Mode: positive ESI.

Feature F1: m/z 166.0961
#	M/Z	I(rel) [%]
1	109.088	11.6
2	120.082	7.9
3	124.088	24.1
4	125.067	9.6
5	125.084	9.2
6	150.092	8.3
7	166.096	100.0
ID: Tentative composition C8H12N3O+. This scan alone may not settle the call. Retention 11.3 min.

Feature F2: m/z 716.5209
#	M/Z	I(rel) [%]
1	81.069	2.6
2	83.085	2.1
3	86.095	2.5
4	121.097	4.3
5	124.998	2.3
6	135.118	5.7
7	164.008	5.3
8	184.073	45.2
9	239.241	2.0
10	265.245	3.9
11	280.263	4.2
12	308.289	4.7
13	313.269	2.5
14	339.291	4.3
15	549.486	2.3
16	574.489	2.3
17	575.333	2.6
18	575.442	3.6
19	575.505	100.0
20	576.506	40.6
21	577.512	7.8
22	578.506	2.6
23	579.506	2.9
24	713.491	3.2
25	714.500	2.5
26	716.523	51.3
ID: Ion formula C39H75NO8P+; adduct and structure open. This scan alone may not settle the call. Retention 11.4 min.

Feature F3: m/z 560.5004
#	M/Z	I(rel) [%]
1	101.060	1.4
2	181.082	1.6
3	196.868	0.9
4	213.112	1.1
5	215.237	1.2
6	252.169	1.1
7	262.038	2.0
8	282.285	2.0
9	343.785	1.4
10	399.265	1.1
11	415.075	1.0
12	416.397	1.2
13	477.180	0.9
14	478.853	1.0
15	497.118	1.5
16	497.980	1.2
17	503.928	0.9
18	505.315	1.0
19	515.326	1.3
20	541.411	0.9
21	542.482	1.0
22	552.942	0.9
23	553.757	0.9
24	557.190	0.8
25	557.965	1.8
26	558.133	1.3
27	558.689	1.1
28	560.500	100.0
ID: Ion formula C34H67NNaO3+; adduct and structure open. Another ion of the same compound would help confirm this. Retention 12.4 min.

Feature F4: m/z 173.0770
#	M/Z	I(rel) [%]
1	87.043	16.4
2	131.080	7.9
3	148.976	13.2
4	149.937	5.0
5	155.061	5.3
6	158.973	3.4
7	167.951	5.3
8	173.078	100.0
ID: Possibly a dimer of the ion at 87.043. Small ions: 131.080 C5H11N2O2+. Formula: undetermined. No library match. Retention 14.2 min.

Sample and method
Organism: Mus musculus
MS platform: maXis
Health: autism spectrum disorder model
Project: CalTech murine model autism study 1st set
MassIVE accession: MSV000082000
